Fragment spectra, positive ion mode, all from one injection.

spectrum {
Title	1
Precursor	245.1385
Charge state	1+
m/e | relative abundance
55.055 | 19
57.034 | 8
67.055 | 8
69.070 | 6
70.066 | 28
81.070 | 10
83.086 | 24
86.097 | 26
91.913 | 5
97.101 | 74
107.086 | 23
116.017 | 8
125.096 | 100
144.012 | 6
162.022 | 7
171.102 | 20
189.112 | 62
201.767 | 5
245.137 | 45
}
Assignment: Mass differences fit C6H10O5 to 83.086. Fragments with one fitting formula: 125.096 C8H13O+, 107.086 C8H11+, 97.101 C7H13+, 86.097 C5H12N+, 83.086 C6H11+, 81.070 C6H9+, 70.066 C4H8N+, 69.070 C5H9+, 67.055 C5H7+, 57.034 C3H5O+, 55.055 C4H7+. RT 3.1 min.

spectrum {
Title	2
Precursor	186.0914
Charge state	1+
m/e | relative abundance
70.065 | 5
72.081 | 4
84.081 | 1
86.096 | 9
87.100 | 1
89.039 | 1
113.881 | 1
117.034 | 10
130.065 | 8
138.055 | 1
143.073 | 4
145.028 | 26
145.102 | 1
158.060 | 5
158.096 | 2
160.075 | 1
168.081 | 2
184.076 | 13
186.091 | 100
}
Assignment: Mass differences fit C2H4 to 158.060. Fragments with one fitting formula: 158.096 C11H12N+, 130.065 C9H8N+. RT 2.9 min.

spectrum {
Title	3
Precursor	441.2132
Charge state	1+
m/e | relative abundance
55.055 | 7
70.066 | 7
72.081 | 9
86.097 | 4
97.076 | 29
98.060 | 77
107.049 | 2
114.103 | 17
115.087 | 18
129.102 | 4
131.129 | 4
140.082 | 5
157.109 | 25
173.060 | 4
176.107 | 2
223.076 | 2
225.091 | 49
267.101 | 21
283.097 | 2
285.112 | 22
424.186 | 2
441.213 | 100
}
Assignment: Ion C23H29N4O5+, likely [M+H]+ of C23H28N4O5; structure open. RT 3.0 min.
Fragment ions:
55.055 = C4H7+
70.066 = C4H8N+
72.081 = C4H10N+
86.097 = C5H12N+
97.076 = C5H9N2+
98.060 = C5H8NO+
114.103 = C5H12N3+
115.087 = C5H11N2O+
129.102 = C6H13N2O+
131.129 = C5H15N4+
140.082 = C6H10N3O+
157.109 = C6H13N4O+
173.060 = C11H9O2+
225.091 = C15H13O2+
267.101 = C17H15O3+
285.112 = C17H17O4+
441.213 = C23H29N4O5+ (precursor)
Structure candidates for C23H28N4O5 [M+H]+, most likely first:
N=C(N)NCCCCNC(=O)C1c2cc(CCC(=O)O)ccc2OC1c1ccc(O)cc1 (in silico), p=13%
N=C(N)NCCCCNC(=O)C1C(c2ccc(O)cc2)C(C(=O)O)C1c1ccc(O)cc1 (in silico), p=3%
not listed, p=84%

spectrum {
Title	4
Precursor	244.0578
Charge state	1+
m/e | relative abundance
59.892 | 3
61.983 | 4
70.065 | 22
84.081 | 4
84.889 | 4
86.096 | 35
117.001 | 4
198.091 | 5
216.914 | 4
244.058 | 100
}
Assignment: Composition C11H11NNaO4+; not identified further. This ion alone may not settle the call. RT 2.8 min.

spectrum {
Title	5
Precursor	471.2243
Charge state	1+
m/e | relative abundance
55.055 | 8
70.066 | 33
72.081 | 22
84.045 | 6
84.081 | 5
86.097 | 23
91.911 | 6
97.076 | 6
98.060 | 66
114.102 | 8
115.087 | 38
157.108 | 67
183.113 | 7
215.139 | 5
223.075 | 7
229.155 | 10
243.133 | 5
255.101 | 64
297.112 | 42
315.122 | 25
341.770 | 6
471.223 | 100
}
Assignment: Fragments with one fitting formula: 157.108 C6H13N4O+, 115.087 C5H11N2O+, 114.102 C5H12N3+, 98.060 C5H8NO+, 97.076 C5H9N2+, 86.097 C5H12N+, 84.081 C5H10N+, 84.045 C4H6NO+, 72.081 C4H10N+, 70.066 C4H8N+, 55.055 C4H7+. RT 3.0 min.

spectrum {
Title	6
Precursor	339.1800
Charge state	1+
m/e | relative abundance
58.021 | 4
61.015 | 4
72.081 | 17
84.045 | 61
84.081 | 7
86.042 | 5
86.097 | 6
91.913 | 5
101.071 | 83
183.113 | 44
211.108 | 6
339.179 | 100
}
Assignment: Fragments with one fitting formula: 101.071 C4H9N2O+, 86.097 C5H12N+, 84.081 C5H10N+, 84.045 C4H6NO+, 72.081 C4H10N+. RT 3.0 min.

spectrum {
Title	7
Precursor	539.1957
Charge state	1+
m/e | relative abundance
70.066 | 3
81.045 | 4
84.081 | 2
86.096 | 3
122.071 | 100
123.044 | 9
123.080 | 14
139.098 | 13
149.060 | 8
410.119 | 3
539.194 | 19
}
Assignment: Fragments with one fitting formula: 123.044 C7H7O2+, 122.071 C6H8N3+. RT 2.9 min.

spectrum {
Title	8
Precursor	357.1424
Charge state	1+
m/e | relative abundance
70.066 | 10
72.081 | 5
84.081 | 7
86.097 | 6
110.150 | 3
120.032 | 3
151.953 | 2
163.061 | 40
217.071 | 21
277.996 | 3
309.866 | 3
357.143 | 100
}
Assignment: Best ion formula, uncertain: C17H22N2NaO5+. This ion alone may not settle the call. RT 2.9 min.
Fragment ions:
70.066 = C4H8N+
72.081 = C4H10N+
84.081 = C5H10N+
86.097 = C5H12N+
163.061 = C6H11O5+
217.071 = C10H12NNaO3+•
357.143 = C17H22N2NaO5+ (precursor)

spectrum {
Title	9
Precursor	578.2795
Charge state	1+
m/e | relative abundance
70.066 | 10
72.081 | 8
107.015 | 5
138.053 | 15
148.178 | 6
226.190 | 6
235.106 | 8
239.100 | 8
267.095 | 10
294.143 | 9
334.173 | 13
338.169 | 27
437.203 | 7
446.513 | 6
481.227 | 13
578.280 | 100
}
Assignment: Ion C25H41N5NaO9+, likely [M+Na]+ of C25H41N5O9; structure open. RT 2.8 min.
Fragment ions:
70.066 = C4H8N+
72.081 = C4H10N+
138.053 = C5H9NNaO2+
226.190 = C12H24N3O+
235.106 = C10H16N2NaO3+
239.100 = C9H16N2NaO4+
267.095 = C10H16N2NaO5+
294.143 = C12H21N3NaO4+
338.169 = C14H25N3NaO5+
481.227 = C20H34N4NaO8+ (loss of C5H7NO)
578.280 = C25H41N5NaO9+ (precursor)

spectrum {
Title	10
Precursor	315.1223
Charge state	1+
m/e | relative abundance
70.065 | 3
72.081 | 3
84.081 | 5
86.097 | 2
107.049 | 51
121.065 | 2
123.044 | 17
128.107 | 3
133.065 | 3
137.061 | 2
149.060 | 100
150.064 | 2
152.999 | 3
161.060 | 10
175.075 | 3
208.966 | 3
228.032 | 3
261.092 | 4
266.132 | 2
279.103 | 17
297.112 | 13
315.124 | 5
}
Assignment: Ion C18H19O5+, likely [M+H]+ of C18H18O5; structure open. Likely class: Furanoid lignans. RT 3.0 min.
Fragment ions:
107.049 = C7H7O+
123.044 = C7H7O2+
149.060 = C9H9O2+
161.060 = C10H9O2+
279.103 = C18H15O3+ (loss of 2 H2O)
297.112 = C18H17O4+ (loss of H2O)
315.124 = C18H19O5+ (precursor)
Structure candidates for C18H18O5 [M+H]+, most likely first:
4-Hydroxyenterolactone, O=C1OCC(Cc2cccc(O)c2)C1Cc1ccc(O)c(O)c1, p=23%
4'-Hydroxyenterolactone, O=C1OCC(Cc2ccc(O)c(O)c2)C1Cc1cccc(O)c1, p=20%
5-Hydroxyenterolactone, O=C1OCC(Cc2cccc(O)c2)C1Cc1cc(O)cc(O)c1, p=6%
2'-Hydroxyenterolactone, O=C1OCC(Cc2cccc(O)c2O)C1Cc1cccc(O)c1, p=5%
not listed, p=46%

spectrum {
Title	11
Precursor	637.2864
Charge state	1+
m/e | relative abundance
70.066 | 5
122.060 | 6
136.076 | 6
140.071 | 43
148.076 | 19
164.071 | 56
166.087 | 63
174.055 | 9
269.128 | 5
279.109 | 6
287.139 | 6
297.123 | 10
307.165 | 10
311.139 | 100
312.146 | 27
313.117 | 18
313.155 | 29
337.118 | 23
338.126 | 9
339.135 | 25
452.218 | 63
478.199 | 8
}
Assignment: Best ion formula, uncertain: C33H41N4O9+. This scan alone may not settle the call. RT 3.1 min.
Fragment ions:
70.066 = C4H8N+
122.060 = C7H8NO+
136.076 = C8H10NO+
140.071 = C7H10NO2+
148.076 = C9H10NO+
164.071 = C9H10NO2+
166.087 = C9H12NO2+
174.055 = C10H8NO2+
269.128 = C16H17N2O2+
279.109 = C12H15N4O4+
287.139 = C16H19N2O3+
297.123 = C17H17N2O3+
307.165 = C16H23N2O4+
311.139 = C18H19N2O3+
312.146 = C15H22NO6+
313.117 = C14H19NO7+•
313.155 = C18H21N2O3+
337.118 = C19H17N2O4+
339.135 = C19H19N2O4+
452.218 = C25H30N3O5+

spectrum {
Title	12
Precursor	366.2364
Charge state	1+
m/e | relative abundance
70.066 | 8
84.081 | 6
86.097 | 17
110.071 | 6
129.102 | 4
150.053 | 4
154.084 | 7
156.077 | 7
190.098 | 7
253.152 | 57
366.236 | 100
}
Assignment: Ion C17H33N3NaO4+, likely [M+Na]+ of C17H33N3O4; structure open. This scan alone may not settle the call. RT 2.9 min.
Fragment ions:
70.066 = C4H8N+
84.081 = C5H10N+
86.097 = C5H12N+
110.071 = C5H8N3+
129.102 = C6H13N2O+
150.053 = C6H9NNaO2+
154.084 = C6H13NNaO2+
190.098 = C10H12N3O+
253.152 = C11H22N2NaO3+
366.236 = C17H33N3NaO4+ (precursor)

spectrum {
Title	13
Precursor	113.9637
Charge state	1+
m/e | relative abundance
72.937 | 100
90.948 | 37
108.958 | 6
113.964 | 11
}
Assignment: Probably not a sample metabolite as such: iron adduct ion, FeC2H4NO+. RT 3.1 min.

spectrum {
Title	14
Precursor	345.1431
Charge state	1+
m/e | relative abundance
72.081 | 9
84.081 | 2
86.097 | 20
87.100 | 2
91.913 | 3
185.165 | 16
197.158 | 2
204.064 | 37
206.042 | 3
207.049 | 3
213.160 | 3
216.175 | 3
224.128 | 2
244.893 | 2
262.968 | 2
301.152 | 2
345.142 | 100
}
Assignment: Best ion formula, uncertain: C16H22N2NaO5+. This scan alone may not settle the call. RT 2.8 min.
Fragment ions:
72.081 = C4H10N+
84.081 = C5H10N+
86.097 = C5H12N+
204.064 = C9H11NNaO3+
206.042 = C8H9NNaO4+
224.128 = C12H18NO3+
301.152 = C15H22N2NaO3+ (loss of CO2)
345.142 = C16H22N2NaO5+ (precursor)

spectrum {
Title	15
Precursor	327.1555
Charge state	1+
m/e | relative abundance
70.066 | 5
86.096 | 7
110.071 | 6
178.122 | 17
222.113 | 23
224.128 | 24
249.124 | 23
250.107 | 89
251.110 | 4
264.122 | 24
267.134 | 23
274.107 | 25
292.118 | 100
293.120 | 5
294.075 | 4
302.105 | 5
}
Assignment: Best ion formula, uncertain: C15H23N2O6+. RT 2.8 min.
Fragment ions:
70.066 = C4H8N+
86.096 = C5H12N+
178.122 = C11H16NO+
222.113 = C12H16NO3+
224.128 = C12H18NO3+
249.124 = C13H17N2O3+ (loss of C2H6O3)
250.107 = C13H16NO4+ (loss of C2H7NO2)
264.122 = C14H18NO4+ (loss of CH5NO2)
267.134 = C13H19N2O4+ (loss of C2H4O2)
274.107 = C15H16NO4+ (loss of 2 H2O + NH3)
292.118 = C15H18NO5+ (loss of H2O + NH3)

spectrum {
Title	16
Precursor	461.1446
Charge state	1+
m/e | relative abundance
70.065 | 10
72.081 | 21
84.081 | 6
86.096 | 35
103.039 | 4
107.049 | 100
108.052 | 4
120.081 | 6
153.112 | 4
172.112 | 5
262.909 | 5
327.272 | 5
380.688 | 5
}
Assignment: Fragments with one fitting formula: 172.112 C12H14N+, 120.081 C8H10N+, 107.049 C7H7O+, 86.096 C5H12N+, 84.081 C5H10N+, 72.081 C4H10N+, 70.065 C4H8N+. Formula candidates: C24H21N4O6+ (score 0.21, explains 80%). RT 2.9 min.

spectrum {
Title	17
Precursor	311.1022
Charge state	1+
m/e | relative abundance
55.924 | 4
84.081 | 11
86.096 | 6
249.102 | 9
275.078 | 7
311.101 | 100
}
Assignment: Best ion formula, uncertain: C17H15N2O4+. This scan alone may not settle the call. RT 2.8 min.

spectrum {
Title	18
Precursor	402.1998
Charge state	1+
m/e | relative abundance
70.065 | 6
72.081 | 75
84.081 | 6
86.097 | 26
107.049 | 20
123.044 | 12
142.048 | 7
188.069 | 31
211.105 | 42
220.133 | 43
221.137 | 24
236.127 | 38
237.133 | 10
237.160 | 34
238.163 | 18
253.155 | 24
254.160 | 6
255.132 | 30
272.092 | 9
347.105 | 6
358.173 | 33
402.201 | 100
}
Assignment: Ion C19H29N3NaO5+, likely [M+Na]+ of C19H29N3O5; structure open. This scan alone may not settle the call. RT 3.0 min.
Fragment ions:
70.065 = C4H8N+
72.081 = C4H10N+
84.081 = C5H10N+
86.097 = C5H12N+
107.049 = C7H7O+
123.044 = C7H7O2+
142.048 = C4H9NNaO3+
188.069 = C9H11NNaO2+
211.105 = C8H16N2NaO3+
220.133 = C13H18NO2+
236.127 = C13H18NO3+
237.160 = C13H21N2O2+
253.155 = C13H21N2O3+
255.132 = C10H20N2NaO4+
358.173 = C17H25N3NaO4+ (loss of C2H4O)
402.201 = C19H29N3NaO5+ (precursor)
Structure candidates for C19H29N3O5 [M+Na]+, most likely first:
Thr-Ile-Phe, CCC(C)C(NC(=O)C(N)C(C)O)C(=O)NC(Cc1ccccc1)C(=O)O, p=10%
not listed, p=90%

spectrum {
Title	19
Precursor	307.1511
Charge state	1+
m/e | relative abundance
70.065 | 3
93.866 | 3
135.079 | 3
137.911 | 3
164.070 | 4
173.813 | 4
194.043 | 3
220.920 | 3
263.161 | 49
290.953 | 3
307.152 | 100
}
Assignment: Composition C15H24NaO5+; not identified further. This scan alone may not settle the call. RT 3.0 min.
Fragment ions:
135.079 = C7H12NaO+
263.161 = C14H24NaO3+ (loss of CO2)
307.152 = C15H24NaO5+ (precursor)

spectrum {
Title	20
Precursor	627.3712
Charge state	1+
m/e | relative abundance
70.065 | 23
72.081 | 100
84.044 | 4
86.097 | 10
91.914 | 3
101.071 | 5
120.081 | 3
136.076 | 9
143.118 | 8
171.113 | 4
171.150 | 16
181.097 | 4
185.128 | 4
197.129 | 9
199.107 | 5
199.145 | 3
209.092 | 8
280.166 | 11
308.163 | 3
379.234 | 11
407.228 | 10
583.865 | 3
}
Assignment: Ion C29H51N6O9+, likely [M+H]+ of C29H50N6O9; structure open. RT 3.1 min.
Fragment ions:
70.065 = C4H8N+
72.081 = C4H10N+
86.097 = C5H12N+
101.071 = C4H9N2O+
136.076 = C8H10NO+
143.118 = C7H15N2O+
171.113 = C8H15N2O2+
171.150 = C9H19N2O+
185.128 = C9H17N2O2+
197.129 = C10H17N2O2+
199.107 = C9H15N2O3+
209.092 = C10H13N2O3+
280.166 = C14H22N3O3+
Structure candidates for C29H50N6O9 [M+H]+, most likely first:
CC(C)CC(NC(=O)C(C)NC(=O)C(NC(=O)C(NC(=O)C1CCCN1C(=O)C(N)CCC(=O)O)C(C)C)C(C)C)C(=O)O (in silico), p=12%
not listed, p=88%

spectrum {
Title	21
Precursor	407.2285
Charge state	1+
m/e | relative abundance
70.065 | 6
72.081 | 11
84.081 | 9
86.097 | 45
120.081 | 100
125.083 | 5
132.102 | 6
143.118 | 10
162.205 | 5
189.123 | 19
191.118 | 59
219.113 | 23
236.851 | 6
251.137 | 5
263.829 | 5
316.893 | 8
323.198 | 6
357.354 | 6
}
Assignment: Ion C20H31N4O5+, likely [M+H]+ of C20H30N4O5; structure open. Likely class: Polypeptides. RT 3.1 min.
Fragment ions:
70.065 = C4H8N+
72.081 = C4H10N+
84.081 = C5H10N+
86.097 = C5H12N+
120.081 = C8H10N+
125.083 = C5H9N4+
132.102 = C6H14NO2+
143.118 = C7H15N2O+
189.123 = C8H17N2O3+
191.118 = C11H15N2O+
219.113 = C12H15N2O2+
323.198 = C17H27N2O4+ (loss of C3H4N2O)
Structure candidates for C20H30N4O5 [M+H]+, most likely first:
CCC(C)C(NC(=O)CNC(=O)C(Cc1ccccc1)NC(=O)C(C)N)C(=O)O (in silico), p=10%
CC(C)CC(NC(=O)CNC(=O)C(Cc1ccccc1)NC(=O)C(C)N)C(=O)O (in silico), p=3%
not listed, p=87%

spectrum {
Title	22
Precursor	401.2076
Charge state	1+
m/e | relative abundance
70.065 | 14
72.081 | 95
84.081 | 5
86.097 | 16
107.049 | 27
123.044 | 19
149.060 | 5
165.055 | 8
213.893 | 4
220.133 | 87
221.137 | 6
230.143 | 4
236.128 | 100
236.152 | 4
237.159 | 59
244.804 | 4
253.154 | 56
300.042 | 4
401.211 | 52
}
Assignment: Fragments with one fitting formula: 123.044 C7H7O2+, 107.049 C7H7O+, 86.097 C5H12N+, 84.081 C5H10N+, 72.081 C4H10N+, 70.065 C4H8N+. Formula candidates: C22H29N2O5+ (score 0.42, explains 88%). RT 3.0 min.

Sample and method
Organism or sample type: Mus musculus
Mass spectrometer: Q Exactive
Study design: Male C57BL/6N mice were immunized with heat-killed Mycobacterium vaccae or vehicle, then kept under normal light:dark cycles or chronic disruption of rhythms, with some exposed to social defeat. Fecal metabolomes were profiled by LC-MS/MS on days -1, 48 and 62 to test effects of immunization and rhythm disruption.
Treatment: vehicle (borate-buffered saline)
Strain: C57BL/6N
Method: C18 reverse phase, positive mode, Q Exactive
Latitude and longitude as deposited: 40.10 N, 107.25 W
Setting: normal light:dark cycle
Social defeat: SHC
Time: day 48
Material: feces
Title: ONR Primary - Stool
